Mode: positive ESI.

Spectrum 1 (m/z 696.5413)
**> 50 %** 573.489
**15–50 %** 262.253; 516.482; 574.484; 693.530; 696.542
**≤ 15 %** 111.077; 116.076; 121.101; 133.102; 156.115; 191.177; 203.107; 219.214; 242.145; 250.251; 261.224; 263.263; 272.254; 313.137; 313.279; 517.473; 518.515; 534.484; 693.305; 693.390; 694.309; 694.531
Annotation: Fragments: 574.484 C36H64NO4+, 573.489 C37H65O4+, 262.253 C18H32N+, 121.101 C9H13+. Ion formula probably C40H74NO8+. RT = 695 s

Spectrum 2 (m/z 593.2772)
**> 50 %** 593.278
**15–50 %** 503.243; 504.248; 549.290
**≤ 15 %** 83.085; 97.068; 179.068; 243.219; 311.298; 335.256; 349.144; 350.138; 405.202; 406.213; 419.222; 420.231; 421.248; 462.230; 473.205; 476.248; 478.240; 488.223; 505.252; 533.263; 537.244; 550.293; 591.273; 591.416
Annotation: Ion formula probably C35H37N4O5+. A better scan would help confirm this. RT = 695 s

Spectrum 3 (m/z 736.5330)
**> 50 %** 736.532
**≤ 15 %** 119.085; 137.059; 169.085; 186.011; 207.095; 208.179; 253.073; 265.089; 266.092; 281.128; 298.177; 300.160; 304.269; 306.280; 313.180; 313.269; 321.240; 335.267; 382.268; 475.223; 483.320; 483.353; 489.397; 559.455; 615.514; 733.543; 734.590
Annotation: Ion formula probably C40H75NNaO9+. A better scan would help confirm this. RT = 696 s

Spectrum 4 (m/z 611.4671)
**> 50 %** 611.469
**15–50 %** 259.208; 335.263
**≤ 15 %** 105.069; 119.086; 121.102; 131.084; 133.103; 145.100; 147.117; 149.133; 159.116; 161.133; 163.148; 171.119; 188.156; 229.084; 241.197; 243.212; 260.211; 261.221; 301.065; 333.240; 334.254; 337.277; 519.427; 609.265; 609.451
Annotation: Composition C39H63O5+; not identified further. A better scan would help confirm this. RT = 697 s

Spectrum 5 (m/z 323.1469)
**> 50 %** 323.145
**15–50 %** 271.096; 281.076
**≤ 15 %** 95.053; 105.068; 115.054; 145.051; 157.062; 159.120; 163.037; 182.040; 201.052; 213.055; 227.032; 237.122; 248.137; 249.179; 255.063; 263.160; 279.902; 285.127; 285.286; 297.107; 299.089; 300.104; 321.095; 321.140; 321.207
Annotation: By mass alone: 145.051 C7H5N4+, 115.054 C9H7+. RT = 697 s

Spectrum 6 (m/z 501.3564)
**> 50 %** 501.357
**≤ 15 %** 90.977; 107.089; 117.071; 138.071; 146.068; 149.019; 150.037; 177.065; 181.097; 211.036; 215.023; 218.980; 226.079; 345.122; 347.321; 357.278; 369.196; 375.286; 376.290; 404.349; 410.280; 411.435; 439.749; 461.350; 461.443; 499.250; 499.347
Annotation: Ion formula probably C29H50NaO5+. Another ion of the same compound would help confirm this. RT = 698 s

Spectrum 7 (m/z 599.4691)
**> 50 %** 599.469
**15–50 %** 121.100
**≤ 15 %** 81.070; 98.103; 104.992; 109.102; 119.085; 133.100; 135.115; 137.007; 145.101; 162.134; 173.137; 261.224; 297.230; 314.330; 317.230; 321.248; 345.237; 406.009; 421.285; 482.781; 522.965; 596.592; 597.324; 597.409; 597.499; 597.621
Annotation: Ion formula probably C38H63O5+. A better scan would help confirm this. RT = 698 s

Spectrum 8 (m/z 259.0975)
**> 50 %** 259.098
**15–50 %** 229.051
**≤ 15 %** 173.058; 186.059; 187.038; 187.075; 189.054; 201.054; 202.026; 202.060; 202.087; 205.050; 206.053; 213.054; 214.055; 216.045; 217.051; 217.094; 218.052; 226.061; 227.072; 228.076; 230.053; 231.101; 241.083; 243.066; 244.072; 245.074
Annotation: Ion formula probably C15H15O4+. A better scan would help confirm this. RT = 699 s

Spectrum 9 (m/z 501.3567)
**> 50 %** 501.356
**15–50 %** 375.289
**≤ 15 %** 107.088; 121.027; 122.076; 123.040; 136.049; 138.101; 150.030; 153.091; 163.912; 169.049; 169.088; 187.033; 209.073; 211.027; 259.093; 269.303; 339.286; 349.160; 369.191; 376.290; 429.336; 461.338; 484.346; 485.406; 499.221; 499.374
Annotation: Ion formula probably C29H50NaO5+. Another ion of the same compound would help confirm this. RT = 699 s

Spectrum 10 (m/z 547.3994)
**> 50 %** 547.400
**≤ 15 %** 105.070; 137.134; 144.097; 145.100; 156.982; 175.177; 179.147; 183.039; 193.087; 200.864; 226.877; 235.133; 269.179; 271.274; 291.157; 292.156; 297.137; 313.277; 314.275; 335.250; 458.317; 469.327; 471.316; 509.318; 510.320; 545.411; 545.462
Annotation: By mass alone: 105.070 C8H9+. RT = 699 s

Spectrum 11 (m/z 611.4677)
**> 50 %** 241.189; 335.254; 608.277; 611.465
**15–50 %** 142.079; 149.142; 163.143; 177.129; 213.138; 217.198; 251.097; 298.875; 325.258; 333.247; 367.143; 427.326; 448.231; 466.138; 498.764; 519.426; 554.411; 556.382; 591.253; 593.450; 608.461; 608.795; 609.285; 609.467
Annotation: Ion formula probably C39H63O5+. Much of the strong signal is not assigned to this ion. RT = 700 s

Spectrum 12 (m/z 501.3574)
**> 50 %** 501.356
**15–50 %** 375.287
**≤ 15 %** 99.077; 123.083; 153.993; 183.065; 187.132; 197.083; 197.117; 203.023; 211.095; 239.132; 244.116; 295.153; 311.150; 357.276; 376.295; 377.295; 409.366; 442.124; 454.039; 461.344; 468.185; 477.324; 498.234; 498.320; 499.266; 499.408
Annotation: Ion formula probably C29H50NaO5+. Another ion of the same compound would help confirm this. RT = 700 s

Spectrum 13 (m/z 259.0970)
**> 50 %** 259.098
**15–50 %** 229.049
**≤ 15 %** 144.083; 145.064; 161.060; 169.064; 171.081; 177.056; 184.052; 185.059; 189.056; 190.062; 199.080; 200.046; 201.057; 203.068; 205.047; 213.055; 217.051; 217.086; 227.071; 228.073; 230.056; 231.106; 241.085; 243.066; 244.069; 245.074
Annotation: Likely formula C15H14O4 ([M+H]+, ion C15H15O4+). RT = 701 s.
Candidates for C15H14O4 [M+H]+, with the chance of each: 0.24 Xanthoxyletin, COc1c2c(cc3oc(=O)ccc13)OC(C)(C)C=C2; 0.07 5-Methoxyseselin, COc1cc2c(c3oc(=O)ccc13)C=CC(C)(C)O2; 0.69 none of these

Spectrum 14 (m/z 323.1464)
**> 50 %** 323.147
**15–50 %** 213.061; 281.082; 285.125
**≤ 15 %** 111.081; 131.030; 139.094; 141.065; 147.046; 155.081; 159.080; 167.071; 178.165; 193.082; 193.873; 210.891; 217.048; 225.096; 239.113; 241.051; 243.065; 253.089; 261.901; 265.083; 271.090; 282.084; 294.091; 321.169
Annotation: By mass alone: 167.071 C9H11O3+, 111.081 C7H11O+. RT = 703 s

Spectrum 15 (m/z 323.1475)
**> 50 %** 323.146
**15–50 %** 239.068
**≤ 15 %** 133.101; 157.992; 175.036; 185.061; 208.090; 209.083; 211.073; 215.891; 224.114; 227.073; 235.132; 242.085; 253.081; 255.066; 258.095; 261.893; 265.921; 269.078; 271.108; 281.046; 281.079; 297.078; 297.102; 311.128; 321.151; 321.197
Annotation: Ion formula probably C15H24NaO6+. The call may need more than this one scan. RT = 704 s

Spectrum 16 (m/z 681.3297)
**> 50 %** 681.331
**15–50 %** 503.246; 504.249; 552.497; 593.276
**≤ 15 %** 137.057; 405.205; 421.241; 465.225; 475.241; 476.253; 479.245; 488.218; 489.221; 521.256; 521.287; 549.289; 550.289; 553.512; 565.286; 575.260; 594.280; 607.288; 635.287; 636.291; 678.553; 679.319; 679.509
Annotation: Precursor loses C2H6O to 635.287, C5H8O4 to 549.289. RT = 704 s

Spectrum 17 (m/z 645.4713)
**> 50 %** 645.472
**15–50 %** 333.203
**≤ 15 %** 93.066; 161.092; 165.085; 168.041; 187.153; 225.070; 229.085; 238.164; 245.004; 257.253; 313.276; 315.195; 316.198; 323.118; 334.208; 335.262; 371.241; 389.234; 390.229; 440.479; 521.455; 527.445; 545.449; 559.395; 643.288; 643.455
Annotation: Composition C37H66NaO7+; not identified further. A better scan would help confirm this. RT = 706 s.
Candidates for C37H66O7 [M+Na]+, with the chance of each: 0.11 Bullatacin, CCCCCCCCCCC(O)C1CCC(C2CCC(C(O)CCCCCCCCCCC(O)CC3=CC(C)OC3=O)O2)O1; 0.89 none of these

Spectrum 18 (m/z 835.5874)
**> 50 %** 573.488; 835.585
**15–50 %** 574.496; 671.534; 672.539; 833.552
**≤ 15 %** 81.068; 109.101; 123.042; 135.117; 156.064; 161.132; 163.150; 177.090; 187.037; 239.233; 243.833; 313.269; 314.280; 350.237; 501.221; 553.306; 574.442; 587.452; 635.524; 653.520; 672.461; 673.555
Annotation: By mass alone: 161.132 C12H17+, 135.117 C10H15+, 109.101 C8H13+. RT = 706 s

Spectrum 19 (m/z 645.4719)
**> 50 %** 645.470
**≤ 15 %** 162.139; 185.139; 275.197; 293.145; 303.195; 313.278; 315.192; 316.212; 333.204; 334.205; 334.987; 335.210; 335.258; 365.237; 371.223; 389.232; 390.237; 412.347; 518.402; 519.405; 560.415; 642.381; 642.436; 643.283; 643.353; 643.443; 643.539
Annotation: Assigned ions: 519.405 C32H55O5+, 389.232 C23H33O5+, 335.258 C21H35O3+, 303.195 C19H27O3+. Ion formula probably C39H65O7+. RT = 707 s

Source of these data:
Source: Citrus sinensis
Instrument: maXis 4G
Study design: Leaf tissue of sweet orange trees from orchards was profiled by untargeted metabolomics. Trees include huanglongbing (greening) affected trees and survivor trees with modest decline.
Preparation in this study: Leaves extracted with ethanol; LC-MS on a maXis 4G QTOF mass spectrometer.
Material: leaf
Method: maXis 4G LC-MS
Extract: ethanol
Dataset: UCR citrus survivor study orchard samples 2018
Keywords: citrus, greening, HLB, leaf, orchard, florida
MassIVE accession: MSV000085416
